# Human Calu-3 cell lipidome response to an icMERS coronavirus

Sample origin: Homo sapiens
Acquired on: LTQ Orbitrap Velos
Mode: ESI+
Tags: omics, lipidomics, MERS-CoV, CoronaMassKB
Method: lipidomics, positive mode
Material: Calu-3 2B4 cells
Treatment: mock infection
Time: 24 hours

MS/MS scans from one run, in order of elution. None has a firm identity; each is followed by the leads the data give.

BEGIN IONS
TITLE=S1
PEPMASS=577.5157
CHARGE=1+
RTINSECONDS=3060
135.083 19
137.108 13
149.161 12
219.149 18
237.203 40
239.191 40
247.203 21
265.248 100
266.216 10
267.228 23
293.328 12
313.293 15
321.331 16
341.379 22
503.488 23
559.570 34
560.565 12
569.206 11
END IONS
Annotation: Tentative composition C37H69O4+. A better scan would help confirm this.

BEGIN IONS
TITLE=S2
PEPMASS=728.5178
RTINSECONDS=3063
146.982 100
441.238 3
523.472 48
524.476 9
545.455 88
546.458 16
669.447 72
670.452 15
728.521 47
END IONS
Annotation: Ion C38H76NNaO8P+, likely [M+Na]+ of C38H76NO8P; structure open. Likely class: Glycerophospholipids.
Assigned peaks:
  m/z 146.982 C2H5NaO4P+
  m/z 523.472 C33H63O4+
  m/z 669.447 C35H67NaO8P+ (loss of C3H9N)
  m/z 728.521 C38H76NNaO8P+ precursor

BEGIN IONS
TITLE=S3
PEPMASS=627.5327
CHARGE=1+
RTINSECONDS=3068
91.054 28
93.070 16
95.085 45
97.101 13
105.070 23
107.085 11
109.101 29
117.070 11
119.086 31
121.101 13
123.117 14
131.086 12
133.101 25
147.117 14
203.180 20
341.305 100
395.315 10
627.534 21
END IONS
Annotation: Tentative composition C41H71O4+.
Assigned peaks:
  m/z 91.054 C7H7+
  m/z 93.070 C7H9+
  m/z 95.085 C7H11+
  m/z 97.101 C7H13+
  m/z 105.070 C8H9+
  m/z 107.085 C8H11+
  m/z 109.101 C8H13+
  m/z 117.070 C9H9+
  m/z 119.086 C9H11+
  m/z 121.101 C9H13+
  m/z 123.117 C9H15+
  m/z 131.086 C10H11+
  m/z 133.101 C10H13+
  m/z 147.117 C11H15+
  m/z 203.180 C15H23+
  m/z 341.305 C21H41O3+
  m/z 395.315 C24H43O4+
  m/z 627.534 C41H71O4+ precursor

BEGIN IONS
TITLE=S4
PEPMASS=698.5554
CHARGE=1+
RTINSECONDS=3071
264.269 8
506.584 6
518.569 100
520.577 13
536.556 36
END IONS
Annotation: Ion formula C40H76NO8+; adduct and structure open. A better scan would help confirm this.

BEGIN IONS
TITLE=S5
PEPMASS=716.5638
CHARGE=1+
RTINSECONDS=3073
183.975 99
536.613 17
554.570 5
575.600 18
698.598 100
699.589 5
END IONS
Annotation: Tentative composition C40H78NO9+. A better scan would help confirm this. Much of the strong signal is not assigned to this ion.

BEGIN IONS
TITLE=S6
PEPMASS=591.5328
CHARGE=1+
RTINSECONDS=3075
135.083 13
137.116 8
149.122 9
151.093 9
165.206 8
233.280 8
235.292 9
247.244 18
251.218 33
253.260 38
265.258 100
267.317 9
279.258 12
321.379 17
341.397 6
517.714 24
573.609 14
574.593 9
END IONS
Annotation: Tentative composition C38H71O4+.

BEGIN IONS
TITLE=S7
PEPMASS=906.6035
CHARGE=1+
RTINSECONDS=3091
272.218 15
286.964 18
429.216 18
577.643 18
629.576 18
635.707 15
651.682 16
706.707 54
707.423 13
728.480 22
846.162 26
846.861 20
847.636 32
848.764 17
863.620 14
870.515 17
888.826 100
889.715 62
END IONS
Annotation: Tentative composition C47H89NO13P+. A better scan would help confirm this. Much of the strong signal is not assigned to this ion.

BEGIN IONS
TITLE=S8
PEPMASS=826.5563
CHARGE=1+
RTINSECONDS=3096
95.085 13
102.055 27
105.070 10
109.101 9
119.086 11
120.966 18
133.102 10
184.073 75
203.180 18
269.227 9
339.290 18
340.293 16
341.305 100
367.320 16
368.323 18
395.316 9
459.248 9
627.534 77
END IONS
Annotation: Ion C45H81NO10P+, likely [M+H]+ of C45H80NO10P; structure open.
Assigned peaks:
  m/z 95.085 C7H11+
  m/z 102.055 C4H8NO2+
  m/z 105.070 C8H9+
  m/z 109.101 C8H13+
  m/z 119.086 C9H11+
  m/z 133.102 C10H13+
  m/z 184.073 C5H15NO4P+
  m/z 203.180 C15H23+
  m/z 269.227 C20H29+
  m/z 339.290 C21H39O3+
  m/z 341.305 C21H41O3+
  m/z 367.320 C23H43O3+
  m/z 395.316 C24H43O4+
  m/z 627.534 C41H71O4+
Candidates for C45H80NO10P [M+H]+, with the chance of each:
  CCCCCC=CCC=CCC=CCC=CCCCC(=O)OC(COC(=O)CCCCCCCCCCCCCCCCC)COP(=O)(O)OCCNCC(=O)O, p=0.14
  other, p=0.86

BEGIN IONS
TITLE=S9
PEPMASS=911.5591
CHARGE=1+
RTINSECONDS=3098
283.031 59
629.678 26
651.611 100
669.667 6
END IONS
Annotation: Tentative composition C47H85NaO13P+. A better scan would help confirm this.

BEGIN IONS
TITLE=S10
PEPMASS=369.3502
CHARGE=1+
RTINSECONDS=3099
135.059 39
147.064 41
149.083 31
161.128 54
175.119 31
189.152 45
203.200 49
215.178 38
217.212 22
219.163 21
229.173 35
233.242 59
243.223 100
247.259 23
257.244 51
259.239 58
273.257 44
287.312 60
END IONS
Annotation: Ion formula C27H45+; adduct and structure open. A better scan would help confirm this. Much of the strong signal is not assigned to this ion.

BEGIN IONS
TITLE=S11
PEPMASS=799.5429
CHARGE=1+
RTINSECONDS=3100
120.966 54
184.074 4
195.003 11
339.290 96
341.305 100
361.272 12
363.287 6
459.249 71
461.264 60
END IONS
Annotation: Tentative composition C42H81NaO10P+.
Assigned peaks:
  m/z 195.003 C3H9NaO6P+
  m/z 339.290 C21H39O3+
  m/z 341.305 C21H41O3+
  m/z 361.272 C21H38NaO3+
  m/z 363.287 C21H40NaO3+
  m/z 459.249 C21H41NaO7P+
  m/z 461.264 C21H43NaO7P+

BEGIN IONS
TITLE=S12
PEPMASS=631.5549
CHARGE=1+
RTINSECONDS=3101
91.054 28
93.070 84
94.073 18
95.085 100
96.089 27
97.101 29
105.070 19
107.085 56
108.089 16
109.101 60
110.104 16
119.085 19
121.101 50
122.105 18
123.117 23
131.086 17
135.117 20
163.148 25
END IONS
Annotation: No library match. Formula candidates: C43H71N2O+, score 0.11. Small ions: 163.148 C12H19+, 135.117 C10H15+, 131.086 C10H11+, 123.117 C9H15+, 121.101 C9H13+, 119.085 C9H11+, 109.101 C8H13+, 107.085 C8H11+, 105.070 C8H9+, 97.101 C7H13+, 95.085 C7H11+, 93.070 C7H9+, 91.054 C7H7+.

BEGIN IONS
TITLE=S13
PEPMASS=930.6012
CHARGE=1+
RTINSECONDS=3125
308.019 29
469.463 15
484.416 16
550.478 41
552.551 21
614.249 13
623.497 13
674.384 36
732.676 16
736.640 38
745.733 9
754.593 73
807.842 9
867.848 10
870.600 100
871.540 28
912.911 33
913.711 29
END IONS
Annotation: Tentative composition C49H89NO13P+. A better scan would help confirm this.
Assigned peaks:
  m/z 469.463 C30H61O3+
  m/z 484.416 C32H54NO2+
  m/z 552.551 C39H70N+
  m/z 736.640 C45H87NO4P+
  m/z 754.593 C47H81NO4P+
  m/z 870.600 C48H87O11P+•

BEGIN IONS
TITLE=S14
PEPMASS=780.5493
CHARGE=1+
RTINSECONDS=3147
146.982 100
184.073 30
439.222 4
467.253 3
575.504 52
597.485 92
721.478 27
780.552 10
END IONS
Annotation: Ion C42H80NNaO8P+, likely [M+Na]+ of C42H80NO8P; structure open. Likely class: Glycerophospholipids.
Assigned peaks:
  m/z 146.982 C2H5NaO4P+
  m/z 439.222 C21H37NaO6P+
  m/z 575.504 C37H67O4+
  m/z 721.478 C39H71NaO8P+ (loss of C3H9N)
  m/z 780.552 C42H80NNaO8P+ precursor

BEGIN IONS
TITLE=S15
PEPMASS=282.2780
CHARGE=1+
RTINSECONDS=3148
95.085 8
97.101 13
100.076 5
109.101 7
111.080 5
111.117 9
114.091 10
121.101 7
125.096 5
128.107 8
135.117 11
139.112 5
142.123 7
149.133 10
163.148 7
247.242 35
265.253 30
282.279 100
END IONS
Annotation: Tentatively the lipid FA 18:1 amide (C18H35NO, [M+H]+).
Assigned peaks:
  m/z 95.085 C7H11+
  m/z 97.101 C7H13+
  m/z 100.076 C5H10NO+
  m/z 109.101 C8H13+
  m/z 111.080 C7H11O+
  m/z 111.117 C8H15+
  m/z 114.091 C6H12NO+
  m/z 121.101 C9H13+
  m/z 125.096 C8H13O+
  m/z 128.107 C7H14NO+
  m/z 135.117 C10H15+
  m/z 139.112 C9H15O+
  m/z 142.123 C8H16NO+
  m/z 149.133 C11H17+
  m/z 247.242 C18H31+ (loss of H2O + NH3)
  m/z 265.253 C18H33O+ (loss of NH3)
  m/z 282.279 C18H36NO+ precursor
